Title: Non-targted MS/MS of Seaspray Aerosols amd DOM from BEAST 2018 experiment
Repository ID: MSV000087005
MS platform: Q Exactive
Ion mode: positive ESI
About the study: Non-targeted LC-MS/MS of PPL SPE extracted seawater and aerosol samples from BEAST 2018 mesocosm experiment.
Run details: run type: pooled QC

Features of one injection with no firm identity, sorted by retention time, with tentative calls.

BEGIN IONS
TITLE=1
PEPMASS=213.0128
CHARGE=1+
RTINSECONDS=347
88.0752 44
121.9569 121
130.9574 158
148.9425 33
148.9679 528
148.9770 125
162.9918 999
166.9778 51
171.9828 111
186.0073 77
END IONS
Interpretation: Likely inorganic or metal-containing ion.

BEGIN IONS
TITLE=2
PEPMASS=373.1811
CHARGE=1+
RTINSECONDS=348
83.0852 27 C6H11+
90.9763 62
91.8668 17
171.1375 42 C10H19O2+
268.0954 54
283.1495 201 C13H24NaO5+ (loss of C3H6O3)
286.1072 32
313.1609 140 C14H26NaO6+ (loss of C2H4O2)
343.1704 123 C15H28NaO7+ (loss of CH2O)
373.1815 999 precursor
END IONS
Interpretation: C16H30NaO8+; most likely C16H30O8 as [M+Na]+. No structure assigned.

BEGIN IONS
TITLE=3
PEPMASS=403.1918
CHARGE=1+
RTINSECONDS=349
83.0853 36 C6H11+
171.1372 24 C10H19O2+
283.1502 124 C13H24NaO5+
313.1600 63 C14H26NaO6+ (loss of C3H6O3)
343.1706 80 C15H28NaO7+ (loss of C2H4O2)
373.1810 116 C16H30NaO8+ (loss of CH2O)
403.1915 999 precursor
END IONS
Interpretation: C17H32NaO9+; most likely C17H32O9 as [M+Na]+. No structure assigned.
